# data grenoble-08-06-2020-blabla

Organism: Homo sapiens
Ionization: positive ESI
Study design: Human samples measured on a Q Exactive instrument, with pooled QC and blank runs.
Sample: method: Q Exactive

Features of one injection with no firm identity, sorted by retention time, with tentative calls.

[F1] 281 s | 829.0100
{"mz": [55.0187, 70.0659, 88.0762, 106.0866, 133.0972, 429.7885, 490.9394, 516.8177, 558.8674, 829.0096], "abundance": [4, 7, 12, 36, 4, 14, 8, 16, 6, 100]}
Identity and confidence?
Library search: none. No formula scored well. By mass alone: 133.0972 C5H13N2O2+, 106.0866 C4H12NO2+, 88.0762 C4H10NO+, 70.0659 C4H8N+.

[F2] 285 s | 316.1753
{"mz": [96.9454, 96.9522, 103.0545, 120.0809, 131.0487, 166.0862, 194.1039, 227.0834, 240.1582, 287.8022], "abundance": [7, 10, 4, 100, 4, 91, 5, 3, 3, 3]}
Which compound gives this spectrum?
Tentatively the lipid CAR 8:2;O2 (C15H25NO6, [M+H]+). A better scan would help confirm this. (p = 0.79).
Peaks: 103.0545 C8H7+; 120.0809 C8H10N+; 131.0487 C9H7O+; 166.0862 C9H12NO2+; 194.1039 C7H16NO5+

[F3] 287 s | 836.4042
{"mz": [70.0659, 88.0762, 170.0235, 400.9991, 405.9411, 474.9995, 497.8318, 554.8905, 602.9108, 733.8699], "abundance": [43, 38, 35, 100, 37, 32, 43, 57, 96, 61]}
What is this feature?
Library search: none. No formula scored well. By mass alone: 88.0762 C4H10NO+, 70.0659 C4H8N+.

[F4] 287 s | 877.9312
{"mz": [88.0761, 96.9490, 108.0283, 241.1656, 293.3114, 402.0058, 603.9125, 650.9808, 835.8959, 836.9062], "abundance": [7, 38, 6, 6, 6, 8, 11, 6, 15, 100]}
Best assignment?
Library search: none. No formula scored well. By mass alone: 88.0761 C4H10NO+.

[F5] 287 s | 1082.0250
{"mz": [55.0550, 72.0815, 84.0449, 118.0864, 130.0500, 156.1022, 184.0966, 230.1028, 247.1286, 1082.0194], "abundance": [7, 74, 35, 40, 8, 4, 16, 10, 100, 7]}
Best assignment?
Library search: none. No formula scored well. By mass alone: 130.0500 C5H8NO3+, 118.0864 C5H12NO2+, 84.0449 C4H6NO+, 72.0815 C4H10N+.

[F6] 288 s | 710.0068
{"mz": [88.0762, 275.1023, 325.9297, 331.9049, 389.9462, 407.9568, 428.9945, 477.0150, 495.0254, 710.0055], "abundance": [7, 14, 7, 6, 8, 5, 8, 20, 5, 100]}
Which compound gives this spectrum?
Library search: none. No formula scored well. By mass alone: 88.0762 C4H10NO+.

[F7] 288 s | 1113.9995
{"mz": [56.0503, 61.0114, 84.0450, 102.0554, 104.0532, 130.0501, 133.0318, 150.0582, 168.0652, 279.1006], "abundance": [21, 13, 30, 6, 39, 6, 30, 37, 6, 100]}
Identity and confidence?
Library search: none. No formula scored well. By mass alone: 130.0501 C5H8NO3+, 102.0554 C4H8NO2+, 84.0450 C4H6NO+.

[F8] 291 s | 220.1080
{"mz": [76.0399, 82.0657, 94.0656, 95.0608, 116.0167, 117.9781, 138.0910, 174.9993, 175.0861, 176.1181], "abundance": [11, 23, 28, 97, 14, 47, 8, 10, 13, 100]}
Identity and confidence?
C11H14N3O2+; most likely C11H13N3O2 as [M+H]+. No structure assigned. (p = 0.89).
Peaks: 76.0399 C2H6NO2+; 82.0657 C5H8N+; 94.0656 C6H8N+; 95.0608 C5H7N2+; 138.0910 C8H12NO+ loss of C3H2N2O; 176.1181 C10H14N3+ loss of CO2
